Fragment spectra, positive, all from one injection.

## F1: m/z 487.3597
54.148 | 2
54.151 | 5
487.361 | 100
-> The ion is C25H52NaO7+. Another ion of the same compound would help confirm this. tR 14.6 min. CE 30.

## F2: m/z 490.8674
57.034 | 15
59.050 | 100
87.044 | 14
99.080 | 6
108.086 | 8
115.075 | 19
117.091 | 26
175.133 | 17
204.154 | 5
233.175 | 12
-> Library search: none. No formula scored well. Fragments with one fitting formula: 117.091 C6H13O2+, 115.075 C6H11O2+, 99.080 C6H11O+, 87.044 C4H7O2+, 59.050 C3H7O+, 57.034 C3H5O+. The spectrum may be mixed. tR 14.6 min. CE 30.

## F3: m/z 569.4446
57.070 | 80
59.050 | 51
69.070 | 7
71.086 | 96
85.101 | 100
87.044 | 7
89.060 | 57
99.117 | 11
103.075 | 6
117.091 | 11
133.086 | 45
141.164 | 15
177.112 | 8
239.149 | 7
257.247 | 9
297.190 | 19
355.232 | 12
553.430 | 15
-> Likely formula C29H58O9 ([M+NH4]+, ion C29H62NO9+). What was isolated is the M+1 isotope of that ion. Estimated probability 0.79. tR 14.6 min. CE 30.

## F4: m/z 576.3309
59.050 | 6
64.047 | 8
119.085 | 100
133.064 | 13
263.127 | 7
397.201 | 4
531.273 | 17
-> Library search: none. Tentative formulas, best first: C35H46NO6+ (84% of fragment height). If C35H46NO6+: assigned ions: 531.273 C33H39O6+, 397.201 C24H29O5+, 263.127 C15H19O4+, 133.064 C9H9O+, 119.085 C9H11+, 59.050 C3H7O+. Precursor loses C2H7N to 531.273. tR 14.6 min. CE 30.

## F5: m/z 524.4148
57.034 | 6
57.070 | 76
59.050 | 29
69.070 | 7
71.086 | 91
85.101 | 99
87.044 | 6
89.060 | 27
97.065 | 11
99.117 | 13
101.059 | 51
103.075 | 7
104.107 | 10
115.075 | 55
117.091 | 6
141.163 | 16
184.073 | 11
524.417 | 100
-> Tentative composition C27H58NO8+. Estimated probability 0.65. tR 14.6 min. CE 30.
Peak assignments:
  524.417 C27H58NO8+ (precursor)
  184.073 C9H12O4+•
  141.163 C10H21+
  117.091 C6H13O2+
  115.075 C6H11O2+
  103.075 C5H11O2+
  101.059 C5H9O2+
  99.117 C7H15+
  97.065 C6H9O+
  87.044 C4H7O2+
  85.101 C6H13+
  71.086 C5H11+
  69.070 C5H9+
  59.050 C3H7O+
  57.070 C4H9+
  57.034 C3H5O+

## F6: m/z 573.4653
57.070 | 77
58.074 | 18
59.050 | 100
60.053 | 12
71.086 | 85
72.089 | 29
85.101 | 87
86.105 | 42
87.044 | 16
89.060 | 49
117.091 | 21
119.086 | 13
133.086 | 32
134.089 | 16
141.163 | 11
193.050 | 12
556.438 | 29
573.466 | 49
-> Tentative composition C28H65N2O9+. Another ion of the same compound would help confirm this. Estimated probability 0.81. tR 14.6 min. CE 30.
Peak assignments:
  573.466 C28H65N2O9+ (precursor)
  141.163 C10H21+
  119.086 C9H11+
  117.091 C6H13O2+
  89.060 C4H9O2+
  87.044 C4H7O2+
  85.101 C6H13+
  71.086 C5H11+
  59.050 C3H7O+
  57.070 C4H9+

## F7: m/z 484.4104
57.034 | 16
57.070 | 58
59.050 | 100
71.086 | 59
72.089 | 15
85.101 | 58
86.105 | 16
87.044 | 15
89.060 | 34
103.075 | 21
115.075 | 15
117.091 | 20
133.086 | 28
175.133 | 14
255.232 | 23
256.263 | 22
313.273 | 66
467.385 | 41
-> Tentative composition C25H56NO7+. What was isolated is the M+2 isotope of that ion. Estimated probability 0.51. tR 14.6 min. CE 30.

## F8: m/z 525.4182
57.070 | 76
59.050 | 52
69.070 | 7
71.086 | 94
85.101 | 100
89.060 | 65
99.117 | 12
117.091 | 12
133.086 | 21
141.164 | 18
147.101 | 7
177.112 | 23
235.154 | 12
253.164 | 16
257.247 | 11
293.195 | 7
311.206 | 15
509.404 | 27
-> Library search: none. No formula scored well. Fragments with one fitting formula: 147.101 C7H15O3+, 141.164 C10H21+, 117.091 C6H13O2+, 99.117 C7H15+, 89.060 C4H9O2+, 85.101 C6H13+, 71.086 C5H11+, 69.070 C5H9+, 59.050 C3H7O+, 57.070 C4H9+. Possible markers: 89.060 (polyethylene glycol unit). tR 14.6 min. CE 30.

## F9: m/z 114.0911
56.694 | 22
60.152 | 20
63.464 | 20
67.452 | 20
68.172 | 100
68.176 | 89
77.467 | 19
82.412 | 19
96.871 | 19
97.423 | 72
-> Tentative composition C6H12NO+. A better scan would help confirm this. Some main peaks are unassigned, so the spectrum may be mixed. tR 14.6 min. CE 30.

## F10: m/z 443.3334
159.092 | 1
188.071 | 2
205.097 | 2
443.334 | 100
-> The ion is C23H48NaO6+. Another ion of the same compound would help confirm this. tR 14.6 min. CE 30.

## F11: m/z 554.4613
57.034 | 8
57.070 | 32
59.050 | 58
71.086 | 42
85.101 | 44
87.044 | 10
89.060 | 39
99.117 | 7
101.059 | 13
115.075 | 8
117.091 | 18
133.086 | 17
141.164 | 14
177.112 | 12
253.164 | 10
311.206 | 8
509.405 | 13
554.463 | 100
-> Likely formula C29H60O8 ([M+NH4]+, ion C29H64NO8+). Estimated probability 0.80. tR 14.6 min. CE 30.
Candidates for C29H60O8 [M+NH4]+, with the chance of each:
  0.10 CCCCCCCCCCCCOCC(C)OCC(C)OCC(C)OCCOCCOCCOCCO
  0.04 CCCCCCCCCCOCC(C)OCC(C)OCC(C)OCC(C)OCC(C)OCCOCCO (in silico)
  0.03 CCCCCCCCCCOCC(C)OCC(C)OCC(C)OCCOCCOCCOCCOCC (in silico)
  0.83 other
Peak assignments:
  554.463 C29H64NO8+ (precursor)
  509.405 C27H57O8+
  311.206 C14H31O7+
  253.164 C11H25O6+
  141.164 C10H21+
  117.091 C6H13O2+
  115.075 C6H11O2+
  101.059 C5H9O2+
  99.117 C7H15+
  87.044 C4H7O2+
  85.101 C6H13+
  71.086 C5H11+
  59.050 C3H7O+
  57.070 C4H9+
  57.034 C3H5O+

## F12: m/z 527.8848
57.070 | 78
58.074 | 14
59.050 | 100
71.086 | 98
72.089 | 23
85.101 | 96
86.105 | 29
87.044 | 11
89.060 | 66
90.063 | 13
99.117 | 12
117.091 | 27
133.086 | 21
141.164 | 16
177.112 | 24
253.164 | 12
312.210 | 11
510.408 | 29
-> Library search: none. No formula scored well. Fragments with one fitting formula: 141.164 C10H21+, 117.091 C6H13O2+, 99.117 C7H15+, 89.060 C4H9O2+, 87.044 C4H7O2+, 85.101 C6H13+, 71.086 C5H11+, 59.050 C3H7O+, 57.070 C4H9+. Possible markers: 89.060 (polyethylene glycol unit). The spectrum may be mixed. tR 14.6 min. CE 30.

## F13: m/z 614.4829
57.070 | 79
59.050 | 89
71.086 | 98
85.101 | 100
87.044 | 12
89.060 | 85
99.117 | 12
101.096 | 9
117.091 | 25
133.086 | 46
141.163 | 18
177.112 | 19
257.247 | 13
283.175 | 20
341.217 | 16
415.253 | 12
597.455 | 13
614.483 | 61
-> Tentatively CCCCCCCCCCOCC(C)OCC(C)OCC(C)OCCOCCOCCOCCOCCOCCO or a related isomer (C31H64O10, [M+NH4]+). Class: Organooxygen compounds. Estimated probability 0.60. tR 14.7 min. CE 30.
Candidates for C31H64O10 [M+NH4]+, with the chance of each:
  0.60 CCCCCCCCCCOCC(C)OCC(C)OCC(C)OCCOCCOCCOCCOCCOCCO
  0.06 CCCCCCCCCCCCCOCCOCCOCCOCCOCCOCCOCCOCCOCCO
  0.34 other
Peak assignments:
  614.483 C31H68NO10+ (precursor)
  597.455 C31H65O10+
  415.253 C18H39O10+
  341.217 C15H33O8+
  283.175 C12H27O7+
  257.247 C16H33O2+
  177.112 C8H17O4+
  141.163 C10H21+
  117.091 C6H13O2+
  101.096 C6H13O+
  99.117 C7H15+
  89.060 C4H9O2+
  87.044 C4H7O2+
  85.101 C6H13+
  71.086 C5H11+
  59.050 C3H7O+
  57.070 C4H9+

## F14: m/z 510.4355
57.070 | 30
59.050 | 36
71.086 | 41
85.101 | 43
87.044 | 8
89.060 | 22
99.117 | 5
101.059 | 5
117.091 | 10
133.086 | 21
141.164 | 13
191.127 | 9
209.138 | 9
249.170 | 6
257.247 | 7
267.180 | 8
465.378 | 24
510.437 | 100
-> Tentatively CCCCCCCCCCCCOCC(C)OCC(C)OCC(C)OCCOCCOCCO or a related isomer (C27H56O7, [M+NH4]+). Estimated probability 0.51. tR 14.7 min. CE 30.
Candidates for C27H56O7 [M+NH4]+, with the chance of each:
  0.11 CCCCCCCCCCCCOCC(C)OCC(C)OCC(C)OCCOCCOCCO
  0.89 other
Peak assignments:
  510.437 C27H60NO7+ (precursor)
  465.378 C25H53O7+
  267.180 C12H27O6+
  257.247 C16H33O2+
  249.170 C12H25O5+
  209.138 C9H21O5+
  191.127 C9H19O4+
  141.164 C10H21+
  117.091 C6H13O2+
  101.059 C5H9O2+
  99.117 C7H15+
  87.044 C4H7O2+
  85.101 C6H13+
  71.086 C5H11+
  59.050 C3H7O+
  57.070 C4H9+

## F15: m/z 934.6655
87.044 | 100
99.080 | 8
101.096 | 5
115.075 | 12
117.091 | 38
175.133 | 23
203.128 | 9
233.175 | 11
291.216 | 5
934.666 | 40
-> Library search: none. No formula scored well. Fragments with one fitting formula: 117.091 C6H13O2+, 115.075 C6H11O2+, 99.080 C6H11O+, 87.044 C4H7O2+. tR 14.7 min. CE 30.

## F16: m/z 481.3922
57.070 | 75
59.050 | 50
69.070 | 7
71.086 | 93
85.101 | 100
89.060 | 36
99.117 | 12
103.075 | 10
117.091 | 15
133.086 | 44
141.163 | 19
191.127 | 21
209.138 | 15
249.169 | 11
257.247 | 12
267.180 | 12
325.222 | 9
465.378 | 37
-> Tentative composition C25H54NO7+. What was isolated is the M+1 isotope of that ion. Estimated probability 0.72. tR 14.7 min. CE 30.

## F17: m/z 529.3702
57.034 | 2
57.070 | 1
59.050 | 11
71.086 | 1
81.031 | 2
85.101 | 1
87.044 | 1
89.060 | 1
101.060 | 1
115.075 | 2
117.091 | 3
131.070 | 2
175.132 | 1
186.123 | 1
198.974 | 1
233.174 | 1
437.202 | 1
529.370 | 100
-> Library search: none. Tentative formulas, best first: C27H54NaO8+ (74% of fragment height). Fragments with one fitting formula: 117.091 C6H13O2+, 115.075 C6H11O2+, 101.060 C5H9O2+, 89.060 C4H9O2+, 87.044 C4H7O2+, 85.101 C6H13+, 71.086 C5H11+, 59.050 C3H7O+, 57.070 C4H9+. tR 14.7 min. CE 30.

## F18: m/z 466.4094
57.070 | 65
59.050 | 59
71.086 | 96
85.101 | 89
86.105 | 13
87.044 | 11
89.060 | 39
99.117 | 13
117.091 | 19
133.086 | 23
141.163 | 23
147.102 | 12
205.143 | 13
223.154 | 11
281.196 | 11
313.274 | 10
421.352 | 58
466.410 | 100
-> Tentative composition C25H56NO6+. Estimated probability 0.68. tR 14.7 min. CE 30.
Candidates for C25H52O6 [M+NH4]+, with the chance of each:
  0.12 CCCCCCCCCCOCC(C)OCC(C)OCC(C)OCC(C)OCC(C)O (in silico)
  0.06 CCCCCCCCCCCCOCC(C)OCC(C)OCC(C)OCCOCCO
  0.04 CCCCCCCCCCOC(C)COC(C)COC(C)COC(C)COC(C)CO
  0.78 other
Peak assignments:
  466.410 C25H56NO6+ (precursor)
  421.352 C23H49O6+
  281.196 C13H29O6+
  223.154 C10H23O5+
  205.143 C10H21O4+
  147.102 C7H15O3+
  141.163 C10H21+
  117.091 C6H13O2+
  99.117 C7H15+
  87.044 C4H7O2+
  85.101 C6H13+
  71.086 C5H11+
  59.050 C3H7O+
  57.070 C4H9+

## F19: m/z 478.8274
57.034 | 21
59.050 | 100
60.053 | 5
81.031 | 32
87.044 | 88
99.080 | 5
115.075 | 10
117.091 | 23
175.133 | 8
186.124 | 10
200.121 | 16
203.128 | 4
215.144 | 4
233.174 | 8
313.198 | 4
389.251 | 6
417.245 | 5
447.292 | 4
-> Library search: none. No formula scored well. Fragments with one fitting formula: 117.091 C6H13O2+, 115.075 C6H11O2+, 99.080 C6H11O+, 87.044 C4H7O2+, 59.050 C3H7O+, 57.034 C3H5O+. tR 14.7 min. CE 30.

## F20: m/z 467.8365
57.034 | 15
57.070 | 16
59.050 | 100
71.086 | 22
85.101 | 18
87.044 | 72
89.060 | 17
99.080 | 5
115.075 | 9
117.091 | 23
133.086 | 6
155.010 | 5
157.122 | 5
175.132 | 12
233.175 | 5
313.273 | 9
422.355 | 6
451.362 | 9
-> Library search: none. No formula scored well. Fragments with one fitting formula: 117.091 C6H13O2+, 115.075 C6H11O2+, 89.060 C4H9O2+, 87.044 C4H7O2+, 85.101 C6H13+, 71.086 C5H11+, 59.050 C3H7O+, 57.070 C4H9+, 57.034 C3H5O+. Possible markers: 89.060 (polyethylene glycol unit). The spectrum may be mixed. tR 14.7 min. CE 30.

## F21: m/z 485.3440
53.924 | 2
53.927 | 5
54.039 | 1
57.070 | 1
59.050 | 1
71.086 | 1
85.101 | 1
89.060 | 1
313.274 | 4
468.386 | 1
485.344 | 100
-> Tentative composition C25H50NaO7+. Another ion of the same compound would help confirm this. Estimated probability 0.72. tR 14.7 min. CE 30.
Peak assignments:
  485.344 C25H50NaO7+ (precursor)
  313.274 C19H37O3+
  85.101 C6H13+
  71.086 C5H11+
  59.050 C3H7O+
  57.070 C4H9+

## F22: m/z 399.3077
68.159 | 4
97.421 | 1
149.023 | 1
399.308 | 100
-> The ion is C21H44NaO5+. Another ion of the same compound would help confirm this. tR 14.7 min. CE 30.

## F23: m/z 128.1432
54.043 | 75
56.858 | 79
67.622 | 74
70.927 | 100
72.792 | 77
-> Tentative composition C8H18N+. A better scan would help confirm this. Some main peaks are unassigned, so the spectrum may be mixed. tR 14.7 min. CE 30.

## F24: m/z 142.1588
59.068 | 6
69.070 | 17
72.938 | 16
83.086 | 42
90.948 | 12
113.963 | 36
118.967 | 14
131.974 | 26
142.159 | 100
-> The ion is C9H20N+. tR 14.7 min. CE 30.

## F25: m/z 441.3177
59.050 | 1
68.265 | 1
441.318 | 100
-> Tentative composition C23H46NaO6+. Another ion of the same compound would help confirm this. tR 14.7 min. CE 30.

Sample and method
Mass spectrometer: Thermo Scientific Q Exactive Plus
MassIVE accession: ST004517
